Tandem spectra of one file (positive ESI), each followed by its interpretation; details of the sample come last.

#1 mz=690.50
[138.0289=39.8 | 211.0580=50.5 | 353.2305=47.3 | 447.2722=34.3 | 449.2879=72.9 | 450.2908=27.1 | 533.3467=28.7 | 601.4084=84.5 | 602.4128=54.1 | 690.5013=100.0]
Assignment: No formula scored well. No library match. Observed at 487 s.

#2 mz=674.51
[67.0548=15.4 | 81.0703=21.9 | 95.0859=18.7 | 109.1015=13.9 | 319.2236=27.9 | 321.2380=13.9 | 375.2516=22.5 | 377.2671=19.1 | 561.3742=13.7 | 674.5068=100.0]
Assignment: Fragments with one fitting formula: 109.1015 C8H13+, 95.0859 C7H11+, 81.0703 C6H9+, 67.0548 C5H7+. No formula scored well. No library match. Observed at 493 s.

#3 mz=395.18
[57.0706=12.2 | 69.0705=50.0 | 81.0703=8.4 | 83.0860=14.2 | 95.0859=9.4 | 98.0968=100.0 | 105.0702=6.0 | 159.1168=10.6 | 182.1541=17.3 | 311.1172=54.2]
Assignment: Fragments with one fitting formula: 159.1168 C12H15+, 105.0702 C8H9+, 98.0968 C6H12N+, 95.0859 C7H11+, 83.0860 C6H11+, 81.0703 C6H9+, 69.0705 C5H9+, 57.0706 C4H9+. No formula scored well. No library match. Observed at 495 s.

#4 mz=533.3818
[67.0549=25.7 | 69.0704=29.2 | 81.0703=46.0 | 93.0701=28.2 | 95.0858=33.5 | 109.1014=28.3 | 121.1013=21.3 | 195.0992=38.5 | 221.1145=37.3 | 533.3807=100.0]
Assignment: Fragments with one fitting formula: 121.1013 C9H13+, 109.1014 C8H13+, 95.0858 C7H11+, 93.0701 C7H9+, 81.0703 C6H9+, 69.0704 C5H9+, 67.0549 C5H7+. No formula scored well. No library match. Observed at 497 s.

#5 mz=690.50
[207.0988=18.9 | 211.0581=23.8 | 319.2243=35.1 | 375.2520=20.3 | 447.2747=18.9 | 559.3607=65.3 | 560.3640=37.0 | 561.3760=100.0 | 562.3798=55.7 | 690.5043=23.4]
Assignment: No formula scored well. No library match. Observed at 490 s.

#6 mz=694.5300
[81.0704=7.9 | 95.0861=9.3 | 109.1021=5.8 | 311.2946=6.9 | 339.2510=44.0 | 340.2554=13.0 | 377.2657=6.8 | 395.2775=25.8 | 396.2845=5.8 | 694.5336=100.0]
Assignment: Fragments with one fitting formula: 95.0861 C7H11+, 81.0704 C6H9+. No formula scored well. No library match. Observed at 485 s.

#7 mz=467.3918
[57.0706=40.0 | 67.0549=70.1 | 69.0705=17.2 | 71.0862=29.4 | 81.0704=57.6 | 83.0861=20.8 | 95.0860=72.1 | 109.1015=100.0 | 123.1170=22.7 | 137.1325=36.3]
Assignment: Fragments with one fitting formula: 137.1325 C10H17+, 123.1170 C9H15+, 109.1015 C8H13+, 95.0860 C7H11+, 83.0861 C6H11+, 81.0704 C6H9+, 71.0862 C5H11+, 69.0705 C5H9+, 67.0549 C5H7+, 57.0706 C4H9+. No formula scored well. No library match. Observed at 491 s.

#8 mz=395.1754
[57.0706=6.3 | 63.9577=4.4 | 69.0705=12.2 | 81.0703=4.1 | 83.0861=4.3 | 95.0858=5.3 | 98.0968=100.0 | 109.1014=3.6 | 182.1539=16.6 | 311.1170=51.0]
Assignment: Fragments with one fitting formula: 98.0968 C6H12N+, 95.0858 C7H11+, 69.0705 C5H9+, 57.0706 C4H9+. No formula scored well. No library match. Observed at 491 s.

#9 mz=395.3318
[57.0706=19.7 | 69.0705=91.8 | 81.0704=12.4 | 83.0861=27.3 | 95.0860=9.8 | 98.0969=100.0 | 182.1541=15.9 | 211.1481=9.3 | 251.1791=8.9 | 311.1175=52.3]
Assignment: Fragments with one fitting formula: 98.0969 C6H12N+, 95.0860 C7H11+, 83.0861 C6H11+, 81.0704 C6H9+, 69.0705 C5H9+, 57.0706 C4H9+. No formula scored well. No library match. Observed at 493 s.

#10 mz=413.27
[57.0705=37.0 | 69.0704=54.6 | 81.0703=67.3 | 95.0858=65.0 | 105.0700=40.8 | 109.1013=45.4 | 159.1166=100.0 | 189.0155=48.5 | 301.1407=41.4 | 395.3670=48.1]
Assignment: Fragments with one fitting formula: 159.1166 C12H15+, 109.1013 C8H13+, 105.0700 C8H9+, 95.0858 C7H11+, 81.0703 C6H9+, 69.0704 C5H9+, 57.0705 C4H9+. No formula scored well. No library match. Observed at 496 s.

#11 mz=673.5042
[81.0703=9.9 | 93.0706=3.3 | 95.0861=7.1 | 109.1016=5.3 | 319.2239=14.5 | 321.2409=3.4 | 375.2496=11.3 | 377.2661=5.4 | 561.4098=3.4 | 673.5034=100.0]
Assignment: Fragments with one fitting formula: 109.1016 C8H13+, 95.0861 C7H11+, 93.0706 C7H9+, 81.0703 C6H9+. No formula scored well. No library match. Observed at 489 s.

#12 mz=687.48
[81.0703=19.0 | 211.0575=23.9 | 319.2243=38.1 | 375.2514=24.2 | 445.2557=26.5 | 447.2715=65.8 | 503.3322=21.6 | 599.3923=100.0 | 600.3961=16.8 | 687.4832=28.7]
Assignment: Fragments with one fitting formula: 81.0703 C6H9+. No formula scored well. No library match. Observed at 490 s.

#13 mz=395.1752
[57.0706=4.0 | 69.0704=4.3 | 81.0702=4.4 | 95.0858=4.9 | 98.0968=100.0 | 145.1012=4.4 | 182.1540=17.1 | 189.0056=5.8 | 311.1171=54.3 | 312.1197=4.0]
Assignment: Fragments with one fitting formula: 98.0968 C6H12N+. No formula scored well. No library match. Observed at 485 s.

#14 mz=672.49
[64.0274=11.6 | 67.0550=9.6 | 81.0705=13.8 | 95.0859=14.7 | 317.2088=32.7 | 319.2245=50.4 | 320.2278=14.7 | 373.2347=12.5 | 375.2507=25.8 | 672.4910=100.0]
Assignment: Fragments with one fitting formula: 95.0859 C7H11+, 81.0705 C6H9+, 67.0550 C5H7+. No formula scored well. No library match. Observed at 494 s.

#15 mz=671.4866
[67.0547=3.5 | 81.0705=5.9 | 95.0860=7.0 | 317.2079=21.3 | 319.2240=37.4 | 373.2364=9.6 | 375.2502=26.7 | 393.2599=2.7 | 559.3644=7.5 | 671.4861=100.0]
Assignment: Fragments with one fitting formula: 95.0860 C7H11+, 81.0705 C6H9+, 67.0547 C5H7+. No formula scored well. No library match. Observed at 496 s.

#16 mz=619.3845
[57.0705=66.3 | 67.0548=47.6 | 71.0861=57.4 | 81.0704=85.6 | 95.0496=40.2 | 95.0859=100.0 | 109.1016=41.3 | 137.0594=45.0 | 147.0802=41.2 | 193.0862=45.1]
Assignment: Fragments with one fitting formula: 109.1016 C8H13+, 95.0859 C7H11+, 95.0496 C6H7O+, 81.0704 C6H9+, 71.0861 C5H11+, 67.0548 C5H7+, 57.0705 C4H9+. No formula scored well. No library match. Observed at 485 s.

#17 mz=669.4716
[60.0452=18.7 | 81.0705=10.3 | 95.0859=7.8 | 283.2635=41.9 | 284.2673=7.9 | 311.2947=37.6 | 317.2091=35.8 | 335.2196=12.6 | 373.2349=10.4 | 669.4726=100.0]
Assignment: Fragments with one fitting formula: 95.0859 C7H11+, 81.0705 C6H9+, 60.0452 C2H6NO+. No formula scored well. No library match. Observed at 485 s.

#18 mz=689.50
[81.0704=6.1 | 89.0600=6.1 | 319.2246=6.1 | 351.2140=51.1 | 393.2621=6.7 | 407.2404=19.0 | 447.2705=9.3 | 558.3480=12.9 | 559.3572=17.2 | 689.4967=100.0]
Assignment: Fragments with one fitting formula: 89.0600 C4H9O2+, 81.0704 C6H9+. No formula scored well. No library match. Observed at 498 s.

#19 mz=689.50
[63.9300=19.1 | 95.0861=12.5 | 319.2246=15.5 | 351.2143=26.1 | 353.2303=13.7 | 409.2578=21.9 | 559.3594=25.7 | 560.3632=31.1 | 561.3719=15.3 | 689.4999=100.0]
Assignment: Fragments with one fitting formula: 95.0861 C7H11+. No formula scored well. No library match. Observed at 495 s.

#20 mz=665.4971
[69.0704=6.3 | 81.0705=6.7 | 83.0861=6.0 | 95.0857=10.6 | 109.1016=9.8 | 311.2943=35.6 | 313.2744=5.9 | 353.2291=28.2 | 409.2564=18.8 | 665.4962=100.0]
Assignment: Fragments with one fitting formula: 109.1016 C8H13+, 95.0857 C7H11+, 83.0861 C6H11+, 81.0705 C6H9+, 69.0704 C5H9+. No formula scored well. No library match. Observed at 493 s.

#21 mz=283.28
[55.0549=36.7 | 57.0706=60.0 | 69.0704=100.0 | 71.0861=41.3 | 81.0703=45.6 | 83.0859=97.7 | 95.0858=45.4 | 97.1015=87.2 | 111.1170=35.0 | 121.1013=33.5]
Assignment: Fragments with one fitting formula: 83.0859 C6H11+, 81.0703 C6H9+, 71.0861 C5H11+, 69.0704 C5H9+, 57.0706 C4H9+, 55.0549 C4H7+. No formula scored well. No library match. Observed at 491 s.

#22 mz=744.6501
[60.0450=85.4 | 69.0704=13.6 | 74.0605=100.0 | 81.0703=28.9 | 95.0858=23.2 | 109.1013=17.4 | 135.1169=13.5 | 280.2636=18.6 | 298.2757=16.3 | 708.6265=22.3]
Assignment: Fragments with one fitting formula: 135.1169 C10H15+, 109.1013 C8H13+, 95.0858 C7H11+, 81.0703 C6H9+, 74.0605 C3H8NO+, 69.0704 C5H9+, 60.0450 C2H6NO+. No formula scored well. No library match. Observed at 492 s.

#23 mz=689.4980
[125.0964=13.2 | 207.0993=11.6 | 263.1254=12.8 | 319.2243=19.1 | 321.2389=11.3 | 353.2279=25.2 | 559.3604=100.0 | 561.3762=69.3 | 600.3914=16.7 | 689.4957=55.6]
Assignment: Fragments with one fitting formula: 125.0964 C8H13O+. No formula scored well. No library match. Observed at 491 s.

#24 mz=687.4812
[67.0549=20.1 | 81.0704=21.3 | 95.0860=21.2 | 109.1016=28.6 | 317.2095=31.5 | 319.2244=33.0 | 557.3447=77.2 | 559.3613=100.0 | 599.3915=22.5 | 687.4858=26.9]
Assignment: Fragments with one fitting formula: 109.1016 C8H13+, 95.0860 C7H11+, 81.0704 C6H9+, 67.0549 C5H7+. No formula scored well. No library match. Observed at 493 s.

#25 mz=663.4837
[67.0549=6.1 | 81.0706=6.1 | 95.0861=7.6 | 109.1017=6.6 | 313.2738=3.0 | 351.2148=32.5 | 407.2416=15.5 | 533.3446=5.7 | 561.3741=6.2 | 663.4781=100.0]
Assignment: Fragments with one fitting formula: 109.1017 C8H13+, 95.0861 C7H11+, 81.0706 C6H9+, 67.0549 C5H7+. No formula scored well. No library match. Observed at 485 s.

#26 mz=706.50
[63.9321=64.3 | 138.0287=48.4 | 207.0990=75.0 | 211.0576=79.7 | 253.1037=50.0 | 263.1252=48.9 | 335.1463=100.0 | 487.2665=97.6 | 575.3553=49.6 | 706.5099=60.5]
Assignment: No formula scored well. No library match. Observed at 487 s.

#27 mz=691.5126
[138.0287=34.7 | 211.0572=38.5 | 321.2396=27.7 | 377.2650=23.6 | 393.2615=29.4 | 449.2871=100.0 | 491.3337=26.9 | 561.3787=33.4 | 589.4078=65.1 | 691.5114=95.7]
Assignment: No formula scored well. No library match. Observed at 497 s.

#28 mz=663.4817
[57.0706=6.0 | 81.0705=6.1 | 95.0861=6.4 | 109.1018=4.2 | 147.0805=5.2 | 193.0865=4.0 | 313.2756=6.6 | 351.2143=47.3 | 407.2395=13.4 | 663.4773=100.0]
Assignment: Fragments with one fitting formula: 109.1018 C8H13+, 95.0861 C7H11+, 81.0705 C6H9+, 57.0706 C4H9+. No formula scored well. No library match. Observed at 495 s.

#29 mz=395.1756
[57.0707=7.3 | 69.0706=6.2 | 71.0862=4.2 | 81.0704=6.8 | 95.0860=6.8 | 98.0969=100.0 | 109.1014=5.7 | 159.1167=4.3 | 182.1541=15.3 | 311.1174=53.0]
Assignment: Fragments with one fitting formula: 109.1014 C8H13+, 98.0969 C6H12N+, 95.0860 C7H11+, 81.0704 C6H9+, 69.0706 C5H9+, 57.0707 C4H9+. No formula scored well. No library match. Observed at 488 s.

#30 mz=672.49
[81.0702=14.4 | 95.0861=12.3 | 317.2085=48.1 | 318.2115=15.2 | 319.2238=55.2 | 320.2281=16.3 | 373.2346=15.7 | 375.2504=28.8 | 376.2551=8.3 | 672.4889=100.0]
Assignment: Fragments with one fitting formula: 95.0861 C7H11+, 81.0702 C6H9+. No formula scored well. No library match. Observed at 498 s.

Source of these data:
Species: Euphorbiaceae
Instrument: Q-Exactive Plus
Preparation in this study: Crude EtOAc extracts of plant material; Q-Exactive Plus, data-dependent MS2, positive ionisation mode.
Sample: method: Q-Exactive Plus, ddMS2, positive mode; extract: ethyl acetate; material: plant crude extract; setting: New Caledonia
Study: New Caledonian Euphorbiaceae part1
